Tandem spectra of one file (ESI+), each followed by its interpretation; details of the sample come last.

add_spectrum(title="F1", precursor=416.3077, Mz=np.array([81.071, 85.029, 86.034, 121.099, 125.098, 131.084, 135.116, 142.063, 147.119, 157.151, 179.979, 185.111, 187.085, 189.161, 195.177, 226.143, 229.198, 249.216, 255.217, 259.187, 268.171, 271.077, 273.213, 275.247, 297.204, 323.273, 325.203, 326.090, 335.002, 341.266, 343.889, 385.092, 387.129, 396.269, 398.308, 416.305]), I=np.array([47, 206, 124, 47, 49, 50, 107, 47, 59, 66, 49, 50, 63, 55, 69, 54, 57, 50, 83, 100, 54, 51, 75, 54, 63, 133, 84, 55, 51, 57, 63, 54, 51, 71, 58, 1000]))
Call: By mass alone: 85.029 C4H5O2+, 81.071 C6H9+. It comes off at 368 s.

add_spectrum(title="F2", precursor=474.3065, Mz=np.array([83.086, 112.951, 113.025, 123.119, 124.067, 130.046, 137.138, 141.023, 149.131, 188.070, 198.117, 198.185, 218.170, 219.106, 238.212, 238.254, 239.258, 268.261, 280.212, 280.265, 281.221, 281.268, 282.279, 298.228, 298.275, 299.283, 300.238, 300.275, 302.128, 411.212, 416.202, 424.177, 449.183, 456.301, 462.339, 472.352]), I=np.array([47, 21, 42, 57, 24, 21, 27, 52, 25, 28, 21, 36, 28, 23, 35, 300, 86, 33, 34, 1000, 21, 233, 63, 21, 640, 84, 23, 31, 21, 26, 24, 25, 23, 35, 27, 21]), ann=["C6H11+", "", "", "", "", "", "", "", "", "", "", "", "", "", "", "C16H32N+", "", "", "", "C18H34NO+", "", "", "C18H36NO+", "", "C18H36NO2+", "", "", "", "", "", "", "", "", "", "", ""])
Call: Ion formula probably C24H44NO8+. (p = 0.67). It comes off at 370 s.

add_spectrum(title="F3", precursor=536.3355, Mz=np.array([86.097, 104.108, 125.000, 166.064, 184.074, 185.075, 500.320, 518.325, 519.329, 520.334, 536.333]), I=np.array([26, 243, 51, 24, 815, 40, 34, 1000, 315, 52, 43]), ann=["", "C5H14NO+", "C2H6O4P+", "", "C5H15NO4P+", "", "", "C26H49NO7P+", "", "", "C26H51NO8P+ (precursor)"])
Call: C26H51NO8P+; most likely C26H50NO8P as [M+H]+. No structure assigned. (p = 0.81). It comes off at 370 s.

add_spectrum(title="F4", precursor=536.3354, Mz=np.array([86.098, 104.107, 125.002, 135.121, 184.074, 185.079, 258.113, 500.324, 501.308, 518.325, 519.326, 520.329, 536.342]), I=np.array([37, 367, 70, 28, 1000, 47, 46, 38, 24, 905, 276, 41, 33]), ann=["", "C5H14NO+", "", "", "C5H15NO4P+", "", "", "", "", "C26H49NO7P+", "", "", "C26H51NO8P+ (precursor)"])
Call: C26H51NO8P+; most likely C26H50NO8P as [M+H]+. No structure assigned. Likely class: Glycerophospholipids. (p = 0.81). It comes off at 371 s.

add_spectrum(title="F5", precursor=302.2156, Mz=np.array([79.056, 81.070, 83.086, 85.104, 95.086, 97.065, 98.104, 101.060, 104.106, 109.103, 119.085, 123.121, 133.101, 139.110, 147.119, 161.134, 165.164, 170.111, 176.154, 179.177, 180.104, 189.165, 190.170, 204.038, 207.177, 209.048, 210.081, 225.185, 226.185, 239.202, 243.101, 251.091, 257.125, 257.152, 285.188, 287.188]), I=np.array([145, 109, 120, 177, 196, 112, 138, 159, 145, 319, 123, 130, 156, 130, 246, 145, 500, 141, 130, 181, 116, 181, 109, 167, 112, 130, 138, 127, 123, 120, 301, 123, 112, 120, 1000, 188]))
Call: Ion formula probably C16H32NO2S+. It comes off at 371 s.

add_spectrum(title="F6", precursor=386.2905, Mz=np.array([81.070, 82.074, 83.086, 85.028, 85.066, 95.086, 96.090, 97.102, 109.102, 110.105, 123.117, 124.122, 144.103, 145.052, 165.165, 166.170, 183.175, 184.179, 327.218, 386.291]), I=np.array([42, 7, 35, 20, 5, 106, 8, 19, 115, 10, 27, 6, 26, 8, 58, 7, 66, 10, 28, 1000]), ann=["C6H9+", "", "C6H11+", "C4H5O2+", "C5H9O+", "C7H11+", "", "C7H13+", "C8H13+", "", "C9H15+", "", "C7H14NO2+", "", "C12H21+", "", "C12H23O+", "", "C18H31O5+", "C21H40NO5+ (precursor)"])
Call: C21H40NO5+; most likely C21H39NO5 as [M+H]+. No structure assigned. (p = 0.85). It comes off at 373 s.

add_spectrum(title="F7", precursor=386.2910, Mz=np.array([81.070, 83.086, 85.029, 95.086, 96.088, 97.102, 109.101, 110.106, 123.117, 144.103, 145.049, 165.164, 183.176, 184.177, 207.175, 327.218, 386.291]), I=np.array([42, 40, 35, 123, 6, 19, 106, 11, 42, 38, 13, 52, 71, 8, 8, 23, 1000]), ann=["C6H9+", "C6H11+", "C4H5O2+", "C7H11+", "", "C7H13+", "C8H13+", "", "C9H15+", "C7H14NO2+", "", "C12H21+", "C12H23O+", "", "C14H23O+", "C18H31O5+", "C21H40NO5+ (precursor)"])
Call: C21H40NO5+; most likely C21H39NO5 as [M+H]+. No structure assigned. (p = 0.85). It comes off at 374 s.

add_spectrum(title="F8", precursor=386.2913, Mz=np.array([81.070, 83.086, 85.028, 95.085, 97.101, 109.102, 123.119, 144.103, 145.052, 165.164, 166.167, 183.175, 184.179, 327.219, 386.292]), I=np.array([18, 25, 13, 112, 12, 100, 20, 13, 9, 64, 5, 85, 18, 14, 1000]), ann=["C6H9+", "C6H11+", "C4H5O2+", "C7H11+", "C7H13+", "C8H13+", "", "C7H14NO2+", "", "C12H21+", "", "C12H23O+", "", "C18H31O5+", "C21H40NO5+ (precursor)"])
Call: C21H40NO5+; most likely C21H39NO5 as [M+H]+. No structure assigned. (p = 0.85). It comes off at 375 s.

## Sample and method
Sample origin: Homo sapiens
Mass spectrometer: maXis 4G
Preparation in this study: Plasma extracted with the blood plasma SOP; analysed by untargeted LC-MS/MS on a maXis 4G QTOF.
Clinical group: healthy
Material: blood plasma
Study: Nobel twin study blood plasma
Tags: blood, serum, twins, NAFLD, Cirrhosis
MassIVE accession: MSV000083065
